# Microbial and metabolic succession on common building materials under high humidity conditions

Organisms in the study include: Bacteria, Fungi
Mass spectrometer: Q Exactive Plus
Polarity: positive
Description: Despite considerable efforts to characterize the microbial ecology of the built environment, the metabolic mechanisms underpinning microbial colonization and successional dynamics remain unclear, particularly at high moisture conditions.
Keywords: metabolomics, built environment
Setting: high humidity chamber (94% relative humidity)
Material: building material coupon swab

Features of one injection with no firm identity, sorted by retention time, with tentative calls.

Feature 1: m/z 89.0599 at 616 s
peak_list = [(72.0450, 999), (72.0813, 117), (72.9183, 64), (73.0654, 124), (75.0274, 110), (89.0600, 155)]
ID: Tentative composition C4H9O2+. May be an in-source fragment. Much of the strong signal is not assigned to this ion.

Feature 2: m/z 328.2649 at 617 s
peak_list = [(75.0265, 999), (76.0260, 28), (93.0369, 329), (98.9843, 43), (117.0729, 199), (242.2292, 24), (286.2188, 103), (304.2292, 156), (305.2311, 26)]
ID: Tentative formulas, best first: C19H38NOS+ (score 0.13, explains 63%). Neutral losses: C3H6 to 286.2188.

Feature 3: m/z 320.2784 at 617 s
peak_list = [(55.0549, 29), (57.0706, 283, "C4H9+"), (67.0548, 166, "C5H7+"), (69.0705, 170, "C5H9+"), (71.0861, 274, "C5H11+"), (81.0703, 369, "C6H9+"), (83.0859, 114, "C6H11+"), (85.1016, 151, "C6H13+"), (95.0858, 560, "C7H11+"), (96.0891, 37), (97.1014, 155, "C7H13+"), (109.1013, 313, "C8H13+"), (111.1170, 138, "C8H15+"), (123.1168, 178, "C9H15+"), (137.1322, 96, "C10H17+"), (193.1949, 33), (211.2052, 140, "C14H27O+"), (229.2159, 136, "C14H29O2+ loss of C3H9NO2"), (285.2415, 999, "C17H33O3+ loss of H2O + NH3"), (286.2445, 122)]
ID: C17H38NO4+; most likely C17H34O4 as [M+NH4]+. No structure assigned. Likely class: Glycerolipids. Confidence 0.99.

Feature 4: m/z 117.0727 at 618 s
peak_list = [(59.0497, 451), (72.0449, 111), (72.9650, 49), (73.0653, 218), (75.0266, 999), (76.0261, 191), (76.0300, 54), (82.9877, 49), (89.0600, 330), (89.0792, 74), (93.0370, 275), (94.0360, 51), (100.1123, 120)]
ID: Neutral losses: C3H6 to 75.0266.

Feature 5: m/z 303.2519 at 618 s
peak_list = [(55.0548, 40, "C4H7+"), (57.0706, 439, "C4H9+"), (67.0548, 190, "C5H7+"), (69.0704, 257, "C5H9+"), (71.0860, 357, "C5H11+"), (75.0265, 303), (81.0703, 277, "C6H9+"), (83.0859, 95, "C6H11+"), (85.1015, 171, "C6H13+"), (89.0600, 43), (93.0370, 95), (95.0857, 626, "C7H11+"), (97.1014, 103, "C7H13+"), (109.1012, 284, "C8H13+"), (111.1168, 166, "C8H15+"), (123.1167, 135, "C9H15+"), (137.1320, 46, "C10H17+"), (229.2154, 65, "C14H29O2+ loss of C3H6O2"), (242.2282, 109), (260.2401, 59), (285.2413, 215, "C17H33O3+ loss of H2O"), (286.2185, 999)]
ID: The ion is C17H35O4+. Likely class: Glycerolipids. Confidence 1.00.

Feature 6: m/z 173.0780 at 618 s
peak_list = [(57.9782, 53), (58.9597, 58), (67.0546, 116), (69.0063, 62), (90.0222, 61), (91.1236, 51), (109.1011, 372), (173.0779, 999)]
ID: No confident match or formula.

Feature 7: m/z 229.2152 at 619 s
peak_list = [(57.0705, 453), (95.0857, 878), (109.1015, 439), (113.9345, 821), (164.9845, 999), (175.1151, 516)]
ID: C14H29O2+; most likely C14H28O2 as [M+H]+. No structure assigned.

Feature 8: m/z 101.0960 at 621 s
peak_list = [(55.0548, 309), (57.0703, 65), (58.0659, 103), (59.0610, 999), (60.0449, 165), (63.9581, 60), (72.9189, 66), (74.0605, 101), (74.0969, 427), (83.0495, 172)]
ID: C6H13O+; most likely C6H12O as [M+H]+. No structure assigned. Much of the strong signal is not assigned to this ion.

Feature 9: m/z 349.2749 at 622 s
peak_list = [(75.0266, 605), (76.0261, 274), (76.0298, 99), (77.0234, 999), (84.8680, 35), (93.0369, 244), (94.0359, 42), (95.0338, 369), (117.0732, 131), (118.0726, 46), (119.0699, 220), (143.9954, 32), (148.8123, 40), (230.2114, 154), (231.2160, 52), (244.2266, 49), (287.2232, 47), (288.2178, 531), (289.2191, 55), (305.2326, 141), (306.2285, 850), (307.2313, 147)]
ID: By mass alone: 119.0699 C5H11O3+, 77.0234 C2H5O3+.

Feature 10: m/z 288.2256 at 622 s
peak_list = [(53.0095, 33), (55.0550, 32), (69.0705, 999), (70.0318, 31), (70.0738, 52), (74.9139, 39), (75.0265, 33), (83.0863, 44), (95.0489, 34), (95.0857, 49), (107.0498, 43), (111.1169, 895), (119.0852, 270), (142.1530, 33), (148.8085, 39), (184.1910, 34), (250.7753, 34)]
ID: Tentative formulas, best first: C14H30N3O3+ (score 0.14, explains 67%). By mass alone: 69.0705 C5H9+.

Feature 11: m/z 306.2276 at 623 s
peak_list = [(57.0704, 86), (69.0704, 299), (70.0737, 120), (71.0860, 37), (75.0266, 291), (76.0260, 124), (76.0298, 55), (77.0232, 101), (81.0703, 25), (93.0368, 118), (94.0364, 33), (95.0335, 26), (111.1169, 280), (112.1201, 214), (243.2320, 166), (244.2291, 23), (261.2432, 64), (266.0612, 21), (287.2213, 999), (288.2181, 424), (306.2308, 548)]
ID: Neutral losses: H2O to 288.2181. By mass alone: 111.1169 C8H15+, 77.0232 C2H5O3+, 69.0704 C5H9+, 57.0704 C4H9+.

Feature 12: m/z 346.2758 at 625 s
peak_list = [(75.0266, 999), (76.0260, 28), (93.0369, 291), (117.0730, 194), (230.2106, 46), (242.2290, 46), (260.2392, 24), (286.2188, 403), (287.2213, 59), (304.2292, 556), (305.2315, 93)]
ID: Tentative formulas, best first: C19H40NO2S+ (score 0.18, explains 81%). Neutral losses: C3H6 to 304.2292.

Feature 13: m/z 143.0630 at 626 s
peak_list = [(53.0510, 25), (55.0548, 186, "C4H7+ loss of C2H4N2S"), (57.9939, 25), (59.0497, 36), (69.0453, 599, "C3H5N2+ loss of C3H6S"), (69.0702, 56, "C5H9+ loss of CH2N2S"), (71.0494, 34), (75.0265, 188, "C3H7S+ loss of C3H4N2"), (79.0184, 31), (81.0705, 39, "C6H9+ loss of H2N2S"), (83.0859, 136, "C6H11+ loss of N2S"), (85.0651, 69), (93.0370, 48), (97.0650, 61), (97.1016, 231), (107.0854, 55), (125.0957, 49), (143.0630, 999, "C6H11N2S+ precursor")]
ID: Tentative composition C6H11N2S+. This spectrum alone may not be enough to confirm it. Confidence 0.74.
Chance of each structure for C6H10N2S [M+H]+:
3-imidazol-1-ylpropane-1-thiol, SCCCn1ccnc1: 0.26
other: 0.74

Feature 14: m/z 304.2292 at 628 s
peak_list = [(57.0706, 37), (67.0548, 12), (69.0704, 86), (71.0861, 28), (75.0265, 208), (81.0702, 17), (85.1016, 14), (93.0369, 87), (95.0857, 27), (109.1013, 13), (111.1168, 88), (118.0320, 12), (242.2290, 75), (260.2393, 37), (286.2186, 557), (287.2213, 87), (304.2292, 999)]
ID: Tentative formulas, best first: C16H34NO2S+ (score 0.45, explains 85%). Neutral losses: H2O to 286.2186. By mass alone: 111.1168 C8H15+, 71.0861 C5H11+, 69.0704 C5H9+, 57.0706 C4H9+.

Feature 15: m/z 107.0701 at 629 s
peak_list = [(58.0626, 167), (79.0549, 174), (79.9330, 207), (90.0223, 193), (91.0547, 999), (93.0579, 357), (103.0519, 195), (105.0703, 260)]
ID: The ion is C4H11O3+. This scan alone may not settle the call. Much of the strong signal is not assigned to this ion.
